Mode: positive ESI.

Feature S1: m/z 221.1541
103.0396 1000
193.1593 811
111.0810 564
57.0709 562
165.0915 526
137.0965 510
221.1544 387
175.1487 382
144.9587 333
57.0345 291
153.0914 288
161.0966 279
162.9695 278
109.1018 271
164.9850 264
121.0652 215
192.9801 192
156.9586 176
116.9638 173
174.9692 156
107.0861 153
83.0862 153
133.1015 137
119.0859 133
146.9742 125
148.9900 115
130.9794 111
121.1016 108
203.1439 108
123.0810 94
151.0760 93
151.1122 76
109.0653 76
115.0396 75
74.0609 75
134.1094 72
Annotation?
Ion formula probably C14H21O2+. Retention 80 s.
Peak formulas, by exact mass: m/z 57.0345 C3H5O+ | m/z 57.0709 C4H9+ | m/z 83.0862 C6H11+ | m/z 107.0861 C8H11+ | m/z 109.0653 C7H9O+ | m/z 109.1018 C8H13+ | m/z 111.0810 C7H11O+ | m/z 119.0859 C9H11+ | m/z 121.0652 C8H9O+ | m/z 121.1016 C9H13+ | m/z 123.0810 C8H11O+ loss of C6H10O | m/z 133.1015 C10H13+ loss of C4H8O2 | m/z 137.0965 C9H13O+ loss of C5H8O | m/z 151.0760 C9H11O2+ loss of C5H10 | m/z 151.1122 C10H15O+ loss of C4H6O | m/z 153.0914 C9H13O2+ loss of C5H8 | m/z 161.0966 C11H13O+ loss of C3H8O | m/z 165.0915 C10H13O2+ loss of C4H8 | m/z 175.1487 C13H19+ loss of CH2O2 | m/z 193.1593 C13H21O+ loss of CO | m/z 203.1439 C14H19O+ loss of H2O | m/z 221.1544 precursor

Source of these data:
Species: Mus musculus
Acquired on: Q-Exactive
Study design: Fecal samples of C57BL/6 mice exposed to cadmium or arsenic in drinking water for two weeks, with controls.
Run details: time: 2 weeks exposure; material: feces; strain: C57BL/6; method: nanoLC Q-Exactive positive DDA; medium: drinking water
Dataset: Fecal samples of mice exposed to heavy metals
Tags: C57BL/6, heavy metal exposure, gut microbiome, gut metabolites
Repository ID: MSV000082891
